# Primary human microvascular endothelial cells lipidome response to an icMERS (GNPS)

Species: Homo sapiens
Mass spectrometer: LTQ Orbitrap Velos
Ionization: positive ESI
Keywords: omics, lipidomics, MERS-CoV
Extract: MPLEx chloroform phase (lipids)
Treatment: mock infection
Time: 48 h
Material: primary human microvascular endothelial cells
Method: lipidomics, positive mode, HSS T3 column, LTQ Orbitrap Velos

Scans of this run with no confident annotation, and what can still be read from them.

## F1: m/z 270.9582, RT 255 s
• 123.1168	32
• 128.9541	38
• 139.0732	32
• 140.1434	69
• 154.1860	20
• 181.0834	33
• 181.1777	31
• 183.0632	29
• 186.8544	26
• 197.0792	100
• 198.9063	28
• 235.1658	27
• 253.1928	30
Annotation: Formula: undetermined. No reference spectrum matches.

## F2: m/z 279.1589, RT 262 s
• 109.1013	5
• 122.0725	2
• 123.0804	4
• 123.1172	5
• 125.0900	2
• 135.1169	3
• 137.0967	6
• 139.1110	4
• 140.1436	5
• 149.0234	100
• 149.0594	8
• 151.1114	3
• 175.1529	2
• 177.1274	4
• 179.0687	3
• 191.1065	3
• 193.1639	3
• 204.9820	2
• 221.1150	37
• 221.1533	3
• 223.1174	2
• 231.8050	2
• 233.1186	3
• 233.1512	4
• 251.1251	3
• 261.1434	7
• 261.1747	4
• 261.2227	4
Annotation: Low-mass fragments fit 140.1436 C9H18N+, 137.0967 C9H13O+, 123.1172 C9H15+, 109.1013 C8H13+. Formula: undetermined. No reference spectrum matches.

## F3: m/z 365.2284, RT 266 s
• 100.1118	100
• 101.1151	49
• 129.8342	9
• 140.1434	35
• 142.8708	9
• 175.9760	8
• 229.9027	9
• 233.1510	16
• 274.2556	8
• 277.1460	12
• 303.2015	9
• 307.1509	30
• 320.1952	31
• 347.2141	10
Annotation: Low-mass fragments fit 140.1434 C9H18N+, 100.1118 C6H14N+. Formula: undetermined. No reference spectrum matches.

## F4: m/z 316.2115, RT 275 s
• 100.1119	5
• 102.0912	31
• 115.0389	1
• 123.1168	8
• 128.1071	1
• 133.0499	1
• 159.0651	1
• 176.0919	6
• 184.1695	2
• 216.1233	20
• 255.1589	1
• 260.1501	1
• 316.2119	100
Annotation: Tentatively COC(=O)CCC(=O)OCCN1C(C)(C)CC(O)CC1(C)C or a related isomer (C16H29NO5, [M+H]+). Likely class: Fatty Acyls. Confidence 0.52.
Candidates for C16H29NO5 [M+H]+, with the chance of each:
- COC(=O)CCC(=O)OCCN1C(C)(C)CC(O)CC1(C)C 43%
- C=C(CC(=O)OC)OOCCN1C(C)(C)CC(O)CC1(C)C 7%
- COC(=O)CCC(=O)OCCN1C(C)(C)CCC(O)C1(C)C 5%
- none of these 45%
Peak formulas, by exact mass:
- m/z 316.2119 C16H30NO5+ precursor
- m/z 216.1233 C10H18NO4+
- m/z 184.1695 C11H22NO+
- m/z 176.0919 C7H14NO4+
- m/z 128.1071 C7H14NO+
- m/z 123.1168 C9H15+
- m/z 102.0912 C5H12NO+
- m/z 100.1119 C6H14N+

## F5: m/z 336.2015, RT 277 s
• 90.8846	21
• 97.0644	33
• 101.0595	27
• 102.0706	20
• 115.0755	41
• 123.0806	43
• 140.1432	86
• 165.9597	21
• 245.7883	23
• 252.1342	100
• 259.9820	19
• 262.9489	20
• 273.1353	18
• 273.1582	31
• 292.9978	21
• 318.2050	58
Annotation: Ion formula probably C15H30NO7+. The call may need more than this one scan. Confidence 0.75.
Peak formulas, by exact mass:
- m/z 252.1342 C14H20O4+•
- m/z 123.0806 C8H11O+
- m/z 115.0755 C6H11O2+
- m/z 101.0595 C5H9O2+
- m/z 97.0644 C6H9O+

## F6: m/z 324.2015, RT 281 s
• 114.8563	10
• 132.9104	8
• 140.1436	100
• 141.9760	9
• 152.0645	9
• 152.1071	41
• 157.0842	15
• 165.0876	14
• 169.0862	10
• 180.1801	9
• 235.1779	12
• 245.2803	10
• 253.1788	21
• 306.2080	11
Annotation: Low-mass fragments fit 140.1436 C9H18N+. Formula candidates: C14H30NO7+, score 0.17. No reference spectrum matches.

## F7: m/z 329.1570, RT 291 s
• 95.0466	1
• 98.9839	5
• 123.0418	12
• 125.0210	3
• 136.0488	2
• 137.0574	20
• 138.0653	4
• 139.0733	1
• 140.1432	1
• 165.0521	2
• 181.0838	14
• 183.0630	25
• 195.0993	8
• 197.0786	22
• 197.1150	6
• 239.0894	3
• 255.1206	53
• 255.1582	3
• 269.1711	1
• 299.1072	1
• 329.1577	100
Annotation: Precursor loses C5H8O4 to 197.1150. Low-mass fragments fit 138.0653 C6H8N3O+. Formula candidates: C14H26NaO7+, score 0.09. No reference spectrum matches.

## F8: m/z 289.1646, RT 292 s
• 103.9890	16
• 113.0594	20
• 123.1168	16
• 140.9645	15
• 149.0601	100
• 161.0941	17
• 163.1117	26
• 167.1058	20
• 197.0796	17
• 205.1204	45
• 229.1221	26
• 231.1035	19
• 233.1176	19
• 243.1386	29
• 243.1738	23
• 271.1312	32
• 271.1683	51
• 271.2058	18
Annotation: Ion formula probably C14H25O6+. Another ion of the same compound would help confirm this.

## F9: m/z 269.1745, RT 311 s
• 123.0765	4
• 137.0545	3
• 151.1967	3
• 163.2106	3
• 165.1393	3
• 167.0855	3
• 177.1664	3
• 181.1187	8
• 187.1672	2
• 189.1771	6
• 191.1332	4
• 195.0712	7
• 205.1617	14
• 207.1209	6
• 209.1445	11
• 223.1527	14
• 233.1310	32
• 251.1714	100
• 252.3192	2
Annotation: Composition C15H25O4+; not identified further. A better scan would help confirm this. Much of the strong signal is not assigned to this ion.

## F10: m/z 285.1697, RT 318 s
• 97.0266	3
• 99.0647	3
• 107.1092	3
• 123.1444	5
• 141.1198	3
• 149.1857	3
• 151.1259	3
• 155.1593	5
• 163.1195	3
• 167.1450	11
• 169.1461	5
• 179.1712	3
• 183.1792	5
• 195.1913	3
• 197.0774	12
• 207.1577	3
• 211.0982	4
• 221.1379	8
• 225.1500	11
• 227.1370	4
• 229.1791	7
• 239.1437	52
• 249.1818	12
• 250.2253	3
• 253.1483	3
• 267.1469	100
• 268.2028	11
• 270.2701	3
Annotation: Ion formula probably C15H25O5+. A better scan would help confirm this. Much of the strong signal is not assigned to this ion.

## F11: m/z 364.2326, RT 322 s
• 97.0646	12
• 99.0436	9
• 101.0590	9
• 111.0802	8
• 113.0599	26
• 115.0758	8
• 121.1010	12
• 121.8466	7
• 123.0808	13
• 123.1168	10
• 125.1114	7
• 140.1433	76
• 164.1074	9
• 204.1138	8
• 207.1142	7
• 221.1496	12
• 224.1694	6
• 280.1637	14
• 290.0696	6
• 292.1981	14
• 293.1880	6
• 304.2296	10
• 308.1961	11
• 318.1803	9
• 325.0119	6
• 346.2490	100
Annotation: Low-mass fragments fit 164.1074 C10H14NO+, 140.1433 C9H18N+, 123.1168 C9H15+, 123.0808 C8H11O+, 121.1010 C9H13+, 115.0758 C6H11O2+, 113.0599 C6H9O2+. Formula: undetermined. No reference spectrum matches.

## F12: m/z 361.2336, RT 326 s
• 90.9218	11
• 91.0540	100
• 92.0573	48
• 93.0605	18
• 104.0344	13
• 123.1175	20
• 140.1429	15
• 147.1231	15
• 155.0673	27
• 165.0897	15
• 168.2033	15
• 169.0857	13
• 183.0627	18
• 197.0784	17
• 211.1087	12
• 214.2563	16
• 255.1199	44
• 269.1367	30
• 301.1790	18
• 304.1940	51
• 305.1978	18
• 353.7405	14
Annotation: Low-mass fragments fit 140.1429 C9H18N+, 123.1175 C9H15+, 104.0344 C3H6NO3+, 91.0540 C7H7+. Possible markers: 91.0540 (benzyl or tropylium). Formula: undetermined. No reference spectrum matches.

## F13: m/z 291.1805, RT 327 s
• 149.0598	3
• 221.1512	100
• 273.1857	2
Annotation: Formula candidates: C15H23N4O2+, score 0.09. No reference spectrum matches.

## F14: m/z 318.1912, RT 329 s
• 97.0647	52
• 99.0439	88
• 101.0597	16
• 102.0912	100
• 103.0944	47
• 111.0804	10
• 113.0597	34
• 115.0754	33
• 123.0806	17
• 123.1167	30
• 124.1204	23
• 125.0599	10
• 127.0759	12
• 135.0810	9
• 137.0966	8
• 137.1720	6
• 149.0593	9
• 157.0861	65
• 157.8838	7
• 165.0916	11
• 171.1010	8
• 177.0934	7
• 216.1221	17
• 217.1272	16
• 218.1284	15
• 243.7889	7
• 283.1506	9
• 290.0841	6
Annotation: Low-mass fragments fit 157.0861 C8H13O3+, 137.0966 C9H13O+, 127.0759 C7H11O2+, 125.0599 C7H9O2+, 123.1167 C9H15+, 123.0806 C8H11O+. Formula candidates: C15H28NO6+, score 0.48. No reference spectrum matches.

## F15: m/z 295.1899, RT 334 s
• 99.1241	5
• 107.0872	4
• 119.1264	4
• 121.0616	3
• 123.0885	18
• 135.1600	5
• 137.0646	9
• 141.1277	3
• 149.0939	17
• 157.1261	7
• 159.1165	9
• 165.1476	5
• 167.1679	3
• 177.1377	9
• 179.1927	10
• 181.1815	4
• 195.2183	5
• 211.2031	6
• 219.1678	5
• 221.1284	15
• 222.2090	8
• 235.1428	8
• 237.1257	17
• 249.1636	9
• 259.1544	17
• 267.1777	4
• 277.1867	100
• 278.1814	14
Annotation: Composition C17H27O4+; not identified further. A better scan would help confirm this. Much of the strong signal is not assigned to this ion.
